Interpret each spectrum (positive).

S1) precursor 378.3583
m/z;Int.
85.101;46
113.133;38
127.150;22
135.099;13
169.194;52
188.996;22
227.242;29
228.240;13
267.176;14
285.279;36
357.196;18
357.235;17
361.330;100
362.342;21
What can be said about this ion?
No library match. No formula scored well. Precursor loses NH3 to 361.330. Low-mass fragments fit 169.194 C12H25+, 127.150 C9H19+, 113.133 C8H17+, 85.101 C6H13+. It comes off at 7.7 min.

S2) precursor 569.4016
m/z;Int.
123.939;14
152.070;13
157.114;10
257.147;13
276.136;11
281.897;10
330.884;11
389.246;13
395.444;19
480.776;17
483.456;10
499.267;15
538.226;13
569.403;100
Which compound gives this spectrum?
The ion is C30H58NaO8+. This ion alone may not settle the call. Some main peaks are unassigned, so the spectrum may be mixed. It comes off at 7.8 min.

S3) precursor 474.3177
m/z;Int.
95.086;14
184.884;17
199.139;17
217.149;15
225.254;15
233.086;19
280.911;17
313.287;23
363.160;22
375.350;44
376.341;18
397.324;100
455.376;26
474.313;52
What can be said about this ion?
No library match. No formula scored well. Precursor loses H3PO4 to 376.341. It comes off at 7.8 min.

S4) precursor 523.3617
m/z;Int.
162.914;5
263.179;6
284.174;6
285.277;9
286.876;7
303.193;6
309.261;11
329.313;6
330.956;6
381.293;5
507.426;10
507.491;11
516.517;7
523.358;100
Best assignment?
The ion is C28H52NaO7+. This ion alone may not settle the call. It comes off at 7.8 min.

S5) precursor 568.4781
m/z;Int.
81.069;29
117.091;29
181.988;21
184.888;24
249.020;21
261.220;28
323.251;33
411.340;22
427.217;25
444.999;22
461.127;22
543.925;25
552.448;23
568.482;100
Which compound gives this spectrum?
The ion is C30H66NO8+. A better scan would help confirm this. Some main peaks are unassigned, so the spectrum may be mixed. It comes off at 7.9 min.

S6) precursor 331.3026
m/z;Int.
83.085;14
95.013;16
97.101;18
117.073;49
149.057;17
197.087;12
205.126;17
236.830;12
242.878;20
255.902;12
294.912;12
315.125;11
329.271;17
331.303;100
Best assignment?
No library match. No formula scored well. Low-mass fragments fit 97.101 C7H13+, 95.013 C5H3O2+, 83.085 C6H11+. It comes off at 7.9 min.

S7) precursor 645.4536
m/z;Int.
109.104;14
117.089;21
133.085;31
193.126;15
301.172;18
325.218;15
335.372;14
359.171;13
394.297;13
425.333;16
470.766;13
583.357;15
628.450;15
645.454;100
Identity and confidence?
Tentative composition C33H66NaO10+. This ion alone may not settle the call. It comes off at 7.9 min.

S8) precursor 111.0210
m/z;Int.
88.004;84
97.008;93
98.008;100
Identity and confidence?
Tentative composition C2H8O3P+. A better scan would help confirm this. Some main peaks are unassigned, so the spectrum may be mixed. It comes off at 7.9 min.

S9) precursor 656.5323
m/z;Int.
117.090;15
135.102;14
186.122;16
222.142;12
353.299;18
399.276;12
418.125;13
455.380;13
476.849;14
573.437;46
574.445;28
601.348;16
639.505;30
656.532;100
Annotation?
The ion is C34H74NO10+. A better scan would help confirm this. It comes off at 7.9 min.

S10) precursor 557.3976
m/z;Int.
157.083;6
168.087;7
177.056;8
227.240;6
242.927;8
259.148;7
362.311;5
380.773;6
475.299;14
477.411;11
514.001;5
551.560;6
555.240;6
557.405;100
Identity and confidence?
Tentative composition C29H58NaO8+. This ion alone may not settle the call. It comes off at 7.9 min.

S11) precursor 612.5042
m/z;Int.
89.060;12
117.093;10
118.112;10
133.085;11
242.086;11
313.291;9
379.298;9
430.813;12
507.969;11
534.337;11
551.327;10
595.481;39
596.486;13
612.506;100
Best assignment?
Tentative composition C32H70NO9+. A better scan would help confirm this. It comes off at 7.9 min.

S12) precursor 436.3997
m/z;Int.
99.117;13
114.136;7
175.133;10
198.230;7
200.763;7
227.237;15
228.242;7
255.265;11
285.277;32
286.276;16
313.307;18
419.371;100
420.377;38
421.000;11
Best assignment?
Tentatively 2-[2-[2-(2-hexadecoxyethoxy)ethoxy]ethoxy]ethanol, CCCCCCCCCCCCCCCCOCCOCCOCCOCCO or a related isomer (C24H50O5, [M+NH4]+). A better scan would help confirm this. (p = 0.58). It comes off at 8.0 min.
Annotated peaks: 99.117: C7H15+; 175.133: C9H19O3+; 227.237: C15H31O+; 419.371: C24H51O5+ (NH3 lost)
Structure candidates for C24H50O5 [M+NH4]+, most likely first: 2-[2-[2-(2-hexadecoxyethoxy)ethoxy]ethoxy]ethanol, CCCCCCCCCCCCCCCCOCCOCCOCCOCCO, p=0.58; other, p=0.42

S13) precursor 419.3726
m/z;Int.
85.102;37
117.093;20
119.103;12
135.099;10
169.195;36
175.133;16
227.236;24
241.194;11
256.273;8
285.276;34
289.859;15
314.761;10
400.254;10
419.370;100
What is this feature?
The ion is C24H51O5+. A better scan would help confirm this. It comes off at 8.0 min.

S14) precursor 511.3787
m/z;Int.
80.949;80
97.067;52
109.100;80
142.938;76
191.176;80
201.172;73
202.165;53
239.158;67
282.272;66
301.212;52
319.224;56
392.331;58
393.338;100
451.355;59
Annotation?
Tentative composition C33H51O4+. A better scan would help confirm this. Some main peaks are unassigned, so the spectrum may be mixed. It comes off at 8.0 min.

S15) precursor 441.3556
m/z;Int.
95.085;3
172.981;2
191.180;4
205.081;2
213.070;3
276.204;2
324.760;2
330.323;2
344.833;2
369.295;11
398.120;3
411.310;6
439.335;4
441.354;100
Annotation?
Tentative composition C24H50NaO5+. This ion alone may not settle the call. It comes off at 8.0 min.

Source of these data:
Sample origin: Homo sapiens
Instrument: maXis
Preparation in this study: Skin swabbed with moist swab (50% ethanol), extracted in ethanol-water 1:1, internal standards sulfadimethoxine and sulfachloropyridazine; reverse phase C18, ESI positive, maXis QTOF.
Extract: ethanol-water 1:1
Method: C18 reverse phase, ESI positive, maXis
Clinical group: healthy
Material: facial skin swab
Study: Shiseido skin samples
